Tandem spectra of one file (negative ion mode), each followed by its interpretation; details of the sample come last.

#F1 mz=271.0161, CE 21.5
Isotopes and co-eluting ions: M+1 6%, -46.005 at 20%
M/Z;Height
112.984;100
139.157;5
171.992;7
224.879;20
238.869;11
Likely inorganic or metal-containing ion. (p = 0.80). RT 27.0 min.

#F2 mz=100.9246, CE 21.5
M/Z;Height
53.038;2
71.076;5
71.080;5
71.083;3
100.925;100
Likely inorganic or metal-containing ion. A better scan would help confirm this. (p = 0.78) The spectrum may be mixed. RT 27.1 min.

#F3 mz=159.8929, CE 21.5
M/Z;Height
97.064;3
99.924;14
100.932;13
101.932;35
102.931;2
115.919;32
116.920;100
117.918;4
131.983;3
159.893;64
Likely inorganic or metal-containing ion. (p = 0.80) The spectrum may be mixed. RT 27.0 min.

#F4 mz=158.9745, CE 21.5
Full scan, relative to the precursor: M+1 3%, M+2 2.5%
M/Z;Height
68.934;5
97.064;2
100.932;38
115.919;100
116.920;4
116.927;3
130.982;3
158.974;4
Likely inorganic or metal-containing ion. (p = 0.80). RT 27.1 min.

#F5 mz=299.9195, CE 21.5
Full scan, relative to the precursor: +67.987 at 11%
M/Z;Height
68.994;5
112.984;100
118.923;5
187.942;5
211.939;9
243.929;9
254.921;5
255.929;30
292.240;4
Likely inorganic or metal-containing ion. (p = 0.80). RT 27.0 min.

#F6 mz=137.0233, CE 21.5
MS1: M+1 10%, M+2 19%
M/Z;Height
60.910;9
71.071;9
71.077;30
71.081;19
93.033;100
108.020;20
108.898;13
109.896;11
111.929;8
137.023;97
Likely inorganic or metal-containing ion. A better scan would help confirm this. (p = 0.78). RT 27.0 min.

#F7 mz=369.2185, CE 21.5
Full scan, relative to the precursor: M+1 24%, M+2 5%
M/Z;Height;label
72.927;4;
88.898;4;
99.072;3;
112.984;5;
176.825;4;
233.166;63;C14H21N2O-
242.178;4;
249.081;4;
295.182;100;C19H23N2O- loss of C3H6O2
313.008;5;
Tentative composition C22H29N2O3-. A better scan would help confirm this. (p = 0.80). RT 27.0 min.

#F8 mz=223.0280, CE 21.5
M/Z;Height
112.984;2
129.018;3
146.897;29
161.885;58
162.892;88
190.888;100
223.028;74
Likely inorganic or metal-containing ion. (p = 0.80) The spectrum may be mixed. RT 27.0 min.

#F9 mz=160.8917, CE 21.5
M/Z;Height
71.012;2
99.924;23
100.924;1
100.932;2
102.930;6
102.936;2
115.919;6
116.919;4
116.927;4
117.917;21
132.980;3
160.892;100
Likely inorganic or metal-containing ion. (p = 0.80) The spectrum may be mixed. RT 27.1 min.

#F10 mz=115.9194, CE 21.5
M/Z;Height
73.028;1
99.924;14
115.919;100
Likely inorganic or metal-containing ion. A better scan would help confirm this. (p = 0.78). RT 27.0 min.

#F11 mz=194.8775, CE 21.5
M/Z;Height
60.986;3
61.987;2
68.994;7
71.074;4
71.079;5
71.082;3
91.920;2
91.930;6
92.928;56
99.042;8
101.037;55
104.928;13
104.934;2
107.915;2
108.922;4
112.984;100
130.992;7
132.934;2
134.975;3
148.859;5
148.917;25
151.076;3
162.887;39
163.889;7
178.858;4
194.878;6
Likely inorganic or metal-containing ion. (p = 0.80) The spectrum may be mixed. RT 27.0 min.

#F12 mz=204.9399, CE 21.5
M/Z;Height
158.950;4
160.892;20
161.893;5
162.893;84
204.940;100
Likely inorganic or metal-containing ion. A better scan would help confirm this. (p = 0.78). RT 27.1 min.

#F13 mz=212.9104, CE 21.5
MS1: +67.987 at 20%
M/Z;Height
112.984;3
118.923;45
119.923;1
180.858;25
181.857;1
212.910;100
Likely inorganic or metal-containing ion. (p = 0.80). RT 27.0 min.

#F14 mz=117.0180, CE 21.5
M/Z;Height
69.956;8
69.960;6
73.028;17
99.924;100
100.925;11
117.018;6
Likely inorganic or metal-containing ion. (p = 0.80) The spectrum may be mixed. RT 27.0 min.

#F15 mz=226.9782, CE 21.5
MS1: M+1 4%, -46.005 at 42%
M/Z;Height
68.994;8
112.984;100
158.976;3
Likely inorganic or metal-containing ion. A better scan would help confirm this. (p = 0.78). RT 27.0 min.

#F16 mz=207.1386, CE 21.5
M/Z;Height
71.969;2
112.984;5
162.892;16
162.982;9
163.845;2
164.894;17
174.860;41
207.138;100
Likely inorganic or metal-containing ion. (p = 0.80) The spectrum may be mixed. RT 27.0 min.

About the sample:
Organism: Solanum lycopersicum
Mass spectrometer: Thermo Q Exactive Plus Orbitrap
Material: roots
Strain: Moneymaker
Method: C30 reversed phase, negative mode
Treatment: hypoxia (48 h waterlogging)
Extract: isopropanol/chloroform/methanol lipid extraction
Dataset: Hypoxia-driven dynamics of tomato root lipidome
